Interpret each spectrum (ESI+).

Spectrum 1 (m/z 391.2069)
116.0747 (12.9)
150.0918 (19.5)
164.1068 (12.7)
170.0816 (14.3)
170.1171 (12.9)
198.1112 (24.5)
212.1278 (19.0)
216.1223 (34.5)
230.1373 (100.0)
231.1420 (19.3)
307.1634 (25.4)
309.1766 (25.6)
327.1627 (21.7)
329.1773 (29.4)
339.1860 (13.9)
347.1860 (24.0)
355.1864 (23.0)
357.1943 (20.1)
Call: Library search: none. Formula: undetermined. Losses from the precursor: 2 H2O to 355.1864. RT 81 s.

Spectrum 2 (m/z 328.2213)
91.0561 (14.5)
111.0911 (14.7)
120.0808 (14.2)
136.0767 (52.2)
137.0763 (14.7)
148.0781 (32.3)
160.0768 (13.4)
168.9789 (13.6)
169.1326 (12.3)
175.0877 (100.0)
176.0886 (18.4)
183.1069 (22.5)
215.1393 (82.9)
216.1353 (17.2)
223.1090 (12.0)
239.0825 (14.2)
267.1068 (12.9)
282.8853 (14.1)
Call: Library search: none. Formula: undetermined. Fragments with one fitting formula: 120.0808 C8H10N+. RT 177 s.

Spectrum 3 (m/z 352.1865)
114.0916 (11.6) C6H12NO+
119.0499 (16.1) C8H7O+
120.0810 (70.8) C8H10N+
136.0755 (100.0) C8H10NO+
141.0995 (12.6)
159.1118 (38.2)
166.0874 (12.2) C9H12NO2+
182.0863 (16.0)
193.0971 (64.6) C10H13N2O2+
200.1378 (16.7)
201.0866 (11.9) C8H13N2O4+
207.1134 (23.5) C11H15N2O2+
221.0959 (13.7)
236.0403 (11.1)
308.1393 (15.8) C15H20N2O5+•
317.1012 (11.1)
332.1746 (12.0)
350.2039 (13.9)
Call: Tentative composition C17H26N3O5+. RT 187 s.
Possible structures for C17H25N3O5 [M+H]+ (probability): Gly-Tyr-Leu, CC(C)CC(NC(=O)C(Cc1ccc(O)cc1)NC(=O)CN)C(=O)O (14%); Gly-Tyr-Ile, CCC(C)C(NC(=O)C(Cc1ccc(O)cc1)NC(=O)CN)C(=O)O (9%); Tyr-Ala-Val, CC(NC(=O)C(N)Cc1ccc(O)cc1)C(=O)NC(C(=O)O)C(C)C (6%); Tyr-Gly-Leu, CC(C)CC(NC(=O)CNC(=O)C(N)Cc1ccc(O)cc1)C(=O)O (5%); Tyr-Leu-Gly, CC(C)CC(NC(=O)C(N)Cc1ccc(O)cc1)C(=O)NCC(=O)O (4%); other (62%)

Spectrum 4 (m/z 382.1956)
110.0700 (10.1)
119.0486 (15.1) C6H5N3+•
120.0836 (10.7)
136.0773 (73.1) C8H10NO+
137.0740 (12.8)
143.1250 (10.0)
148.0753 (9.0)
154.1371 (8.4)
155.0843 (16.7)
160.0743 (19.8)
178.0866 (26.7) C10H12NO2+
217.1519 (9.4)
223.1056 (100.0)
231.1129 (7.6) C13H15N2O2+
296.0787 (8.1)
331.2151 (13.5)
353.2127 (7.8)
355.1281 (7.6)
Call: C18H28N3O6+; most likely C18H27N3O6 as [M+H]+. No structure assigned. This scan alone may not settle the call. RT 186 s.
Possible structures for C18H27N3O6 [M+H]+ (probability): Ser-Tyr-Leu, CC(C)CC(NC(=O)C(Cc1ccc(O)cc1)NC(=O)C(N)CO)C(=O)O (6%); Ser-Tyr-Ile, CCC(C)C(NC(=O)C(Cc1ccc(O)cc1)NC(=O)C(N)CO)C(=O)O (5%); other (89%)

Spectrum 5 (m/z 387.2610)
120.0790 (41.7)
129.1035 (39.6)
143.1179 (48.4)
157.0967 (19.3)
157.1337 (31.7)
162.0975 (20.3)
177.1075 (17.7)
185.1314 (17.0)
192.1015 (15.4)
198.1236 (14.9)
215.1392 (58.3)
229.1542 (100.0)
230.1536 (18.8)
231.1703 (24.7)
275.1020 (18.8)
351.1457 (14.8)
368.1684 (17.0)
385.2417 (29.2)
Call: Tentative composition C18H35N4O5+. This spectrum alone may not be enough to confirm it. RT 199 s.

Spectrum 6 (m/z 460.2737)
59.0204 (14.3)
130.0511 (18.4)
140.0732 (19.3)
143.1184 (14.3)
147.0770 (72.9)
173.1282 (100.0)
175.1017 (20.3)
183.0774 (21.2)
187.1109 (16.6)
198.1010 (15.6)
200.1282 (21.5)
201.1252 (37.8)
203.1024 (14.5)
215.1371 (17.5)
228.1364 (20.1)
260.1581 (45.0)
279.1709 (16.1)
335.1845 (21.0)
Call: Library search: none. Formula: undetermined. Fragments with one fitting formula: 147.0770 C5H11N2O3+, 130.0511 C5H8NO3+. RT 182 s.

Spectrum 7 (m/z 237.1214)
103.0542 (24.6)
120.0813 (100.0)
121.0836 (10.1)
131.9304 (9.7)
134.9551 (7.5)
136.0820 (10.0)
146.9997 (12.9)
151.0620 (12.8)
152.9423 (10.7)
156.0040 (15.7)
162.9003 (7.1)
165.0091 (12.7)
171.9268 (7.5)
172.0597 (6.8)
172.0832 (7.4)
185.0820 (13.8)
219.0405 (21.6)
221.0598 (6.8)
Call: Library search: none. Formula: undetermined. Fragments with one fitting formula: 103.0542 C8H7+. RT 45 s.

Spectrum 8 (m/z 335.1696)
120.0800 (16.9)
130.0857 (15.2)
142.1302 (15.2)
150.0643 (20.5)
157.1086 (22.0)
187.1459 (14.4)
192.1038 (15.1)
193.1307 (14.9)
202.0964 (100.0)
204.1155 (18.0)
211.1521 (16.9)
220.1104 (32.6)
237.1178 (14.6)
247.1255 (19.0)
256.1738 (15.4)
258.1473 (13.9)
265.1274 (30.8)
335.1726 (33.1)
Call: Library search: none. Formula: undetermined. Fragments with one fitting formula: 157.1086 C6H13N4O+. RT 169 s.

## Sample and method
Sample origin: Homo sapiens
Acquired on: maXis
Study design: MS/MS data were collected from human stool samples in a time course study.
Method: maXis instrument, MS/MS
Material: stool
Project: Human Stool Study from Human Stool
MassIVE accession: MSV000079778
